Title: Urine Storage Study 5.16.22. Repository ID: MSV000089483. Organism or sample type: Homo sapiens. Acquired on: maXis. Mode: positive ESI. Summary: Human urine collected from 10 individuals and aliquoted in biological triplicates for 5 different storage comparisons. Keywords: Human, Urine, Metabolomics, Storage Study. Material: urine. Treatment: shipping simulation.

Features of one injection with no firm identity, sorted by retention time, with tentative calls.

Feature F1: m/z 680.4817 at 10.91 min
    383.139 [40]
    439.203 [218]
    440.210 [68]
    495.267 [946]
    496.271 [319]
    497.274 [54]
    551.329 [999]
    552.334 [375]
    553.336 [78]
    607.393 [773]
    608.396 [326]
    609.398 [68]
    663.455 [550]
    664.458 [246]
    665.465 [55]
[M+NH4]+ of C42H63O4P, probably Tris(2,4-di-tert-butylphenyl)phosphate, CC(C)(C)c1ccc(OP(=O)(Oc2ccc(C(C)(C)C)cc2C(C)(C)C)Oc2ccc(C(C)(C)C)cc2C(C)(C)C)c(C(C)(C)C)c1. Likely class: Organic phosphoric acids and derivatives. Confidence 0.80.
Ranked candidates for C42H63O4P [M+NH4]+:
  Tris(2,4-di-tert-butylphenyl)phosphate, CC(C)(C)c1ccc(OP(=O)(Oc2ccc(C(C)(C)C)cc2C(C)(C)C)Oc2ccc(C(C)(C)C)cc2C(C)(C)C)c(C(C)(C)C)c1 (0.80)
  something else (0.20)
Fragment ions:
  383.139 = C22H24O4P+
  439.203 = C26H32O4P+
  495.267 = C30H40O4P+ loss of C12H27N
  551.329 = C34H48O4P+ loss of C8H19N
  607.393 = C38H56O4P+ loss of C4H11N
  663.455 = C42H64O4P+ loss of NH3

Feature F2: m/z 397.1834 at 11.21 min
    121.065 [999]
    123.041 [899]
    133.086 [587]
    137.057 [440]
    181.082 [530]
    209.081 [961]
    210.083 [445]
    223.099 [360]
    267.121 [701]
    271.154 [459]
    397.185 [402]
Ion C18H30NaO8+, likely [M+Na]+ of C18H30O8; structure open. This scan alone may not settle the call. Confidence 0.88.
Fragment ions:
  121.065 = C8H9O+
  123.041 = C5H8NaO2+
  133.086 = C6H13O3+
  137.057 = C6H10NaO2+
  209.081 = C11H13O4+ loss of C7H17NaO4
  267.121 = C12H20NaO5+ loss of C6H10O3
  271.154 = C14H23O5+ loss of C4H7NaO3
  397.185 = precursor

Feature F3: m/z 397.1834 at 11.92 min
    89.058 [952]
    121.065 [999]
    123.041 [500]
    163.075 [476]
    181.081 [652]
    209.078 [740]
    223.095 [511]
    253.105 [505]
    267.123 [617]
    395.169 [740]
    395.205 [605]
Ion C18H30NaO8+, likely [M+Na]+ of C18H30O8; structure open. This scan alone may not settle the call. Confidence 0.86.
Fragment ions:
  121.065 = C8H9O+
  123.041 = C5H8NaO2+
  163.075 = C10H11O2+
  209.078 = C9H14NaO4+ loss of C9H16O4
  223.095 = C10H16NaO4+ loss of C8H14O4
  253.105 = C11H18NaO5+ loss of C7H12O3
  267.123 = C14H19O5+ loss of C4H11NaO3

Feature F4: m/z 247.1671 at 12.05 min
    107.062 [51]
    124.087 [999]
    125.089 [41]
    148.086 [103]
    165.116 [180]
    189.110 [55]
Tentative composition C12H19N6+. Confidence 0.74.
Fragment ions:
  124.087 = C6H10N3+ loss of C6H9N3
  148.086 = C8H10N3+ loss of C4H9N3

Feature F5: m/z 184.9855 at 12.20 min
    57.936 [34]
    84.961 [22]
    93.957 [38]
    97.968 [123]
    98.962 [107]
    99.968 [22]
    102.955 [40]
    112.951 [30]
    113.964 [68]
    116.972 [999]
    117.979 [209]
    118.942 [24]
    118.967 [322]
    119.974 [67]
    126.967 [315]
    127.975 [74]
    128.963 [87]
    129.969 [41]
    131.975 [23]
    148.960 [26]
Likely inorganic or metal-containing ion. Confidence 0.80.

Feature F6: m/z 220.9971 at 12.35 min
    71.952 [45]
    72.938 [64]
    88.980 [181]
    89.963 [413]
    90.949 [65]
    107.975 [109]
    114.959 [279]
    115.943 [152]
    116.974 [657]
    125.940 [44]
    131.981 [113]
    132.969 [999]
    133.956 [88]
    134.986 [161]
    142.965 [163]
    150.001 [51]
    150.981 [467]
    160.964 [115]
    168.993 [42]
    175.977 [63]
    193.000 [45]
Likely inorganic or metal-containing ion. Confidence 0.80.
